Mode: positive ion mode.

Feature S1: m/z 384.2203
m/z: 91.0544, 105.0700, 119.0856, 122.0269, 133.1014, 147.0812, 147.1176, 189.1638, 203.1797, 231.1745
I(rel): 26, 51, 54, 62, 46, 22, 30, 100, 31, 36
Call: C20H34NO4S+; most likely C20H33NO4S as [M+H]+. No structure assigned. Retention time: 835 s. Energy setting: 32.
Annotated peaks: 91.0544 C7H7+; 105.0700 C8H9+; 119.0856 C9H11+; 122.0269 C3H8NO2S+; 133.1014 C10H13+; 147.0812 C10H11O+; 147.1176 C11H15+; 189.1638 C14H21+; 203.1797 C15H23+; 231.1745 C16H23O+

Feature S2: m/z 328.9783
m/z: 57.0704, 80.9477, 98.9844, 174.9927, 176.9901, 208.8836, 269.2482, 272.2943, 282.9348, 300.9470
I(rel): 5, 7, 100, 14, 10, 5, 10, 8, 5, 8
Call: Reads as inorganic or metal-containing ion. The spectrum may be mixed. Retention time: 839 s. Energy setting: 32.

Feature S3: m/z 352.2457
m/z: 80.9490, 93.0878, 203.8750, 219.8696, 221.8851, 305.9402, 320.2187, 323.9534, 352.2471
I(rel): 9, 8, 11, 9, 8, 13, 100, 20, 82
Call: Tentative composition C18H35NNaO4+. Another ion of the same compound would help confirm this. The spectrum may be mixed. Retention time: 842 s. Energy setting: 32.
Annotated peaks: 320.2187 C17H31NNaO3+ loss of CH4O; 352.2471 C18H35NNaO4+ (precursor)

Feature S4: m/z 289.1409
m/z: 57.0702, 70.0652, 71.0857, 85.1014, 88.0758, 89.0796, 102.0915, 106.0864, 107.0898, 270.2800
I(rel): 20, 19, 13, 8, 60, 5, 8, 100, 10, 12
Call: By mass alone: 106.0864 C4H12NO2+, 102.0915 C5H12NO+, 88.0758 C4H10NO+, 85.1014 C6H13+, 71.0857 C5H11+, 70.0652 C4H8N+, 57.0702 C4H9+. Often a marker: 70.0652 (proline immonium); isomers are possible. The spectrum may be mixed. Retention time: 844 s. Energy setting: 32.

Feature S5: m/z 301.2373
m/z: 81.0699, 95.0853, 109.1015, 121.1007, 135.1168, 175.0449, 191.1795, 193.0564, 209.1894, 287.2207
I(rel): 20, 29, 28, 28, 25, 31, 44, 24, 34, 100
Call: C17H33O4+; most likely C17H32O4 as [M+H]+. No structure assigned. Likely class: Fatty Acyls. Retention time: 846 s. Energy setting: 32.
Possible structures for C17H32O4 [M+H]+ (probability): Dimethyl Pentadecanedioate, COC(=O)CCCCCCCCCCCCCC(=O)OC 0.15; other 0.85
Annotated peaks: 81.0699 C6H9+; 95.0853 C7H11+; 109.1015 C8H13+; 121.1007 C9H13+; 135.1168 C10H15+; 191.1795 C14H23+; 209.1894 C14H25O+ loss of C3H8O3

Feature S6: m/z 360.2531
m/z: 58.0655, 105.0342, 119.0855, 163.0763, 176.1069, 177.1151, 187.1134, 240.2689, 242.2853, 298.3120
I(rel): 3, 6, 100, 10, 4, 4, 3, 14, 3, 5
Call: Tentative composition C22H34NO3+. Retention time: 850 s. Energy setting: 32.
Annotated peaks: 105.0342 C7H5O+; 119.0855 C9H11+; 163.0763 C10H11O2+; 176.1069 C11H14NO+

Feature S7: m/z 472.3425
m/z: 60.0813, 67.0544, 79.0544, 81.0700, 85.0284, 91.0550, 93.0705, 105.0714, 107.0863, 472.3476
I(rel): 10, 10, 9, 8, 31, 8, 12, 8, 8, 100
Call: By mass alone: 93.0705 C7H9+, 85.0284 C4H5O2+, 81.0700 C6H9+, 79.0544 C6H7+, 67.0544 C5H7+, 60.0813 C3H10N+. Often a marker: 85.0284 (the acylcarnitine marker); isomers are possible. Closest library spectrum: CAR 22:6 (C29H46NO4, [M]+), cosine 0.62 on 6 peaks; too weak to name it. Retention time: 853 s. Energy setting: 32.

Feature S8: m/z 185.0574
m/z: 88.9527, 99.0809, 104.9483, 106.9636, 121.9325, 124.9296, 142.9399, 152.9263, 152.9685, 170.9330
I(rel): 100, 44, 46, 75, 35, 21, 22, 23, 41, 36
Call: Not annotated. The spectrum may be mixed. Retention time: 853 s. Energy setting: 32.

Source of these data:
Acquired on: Thermo Q Exactive HF-X Orbitrap
This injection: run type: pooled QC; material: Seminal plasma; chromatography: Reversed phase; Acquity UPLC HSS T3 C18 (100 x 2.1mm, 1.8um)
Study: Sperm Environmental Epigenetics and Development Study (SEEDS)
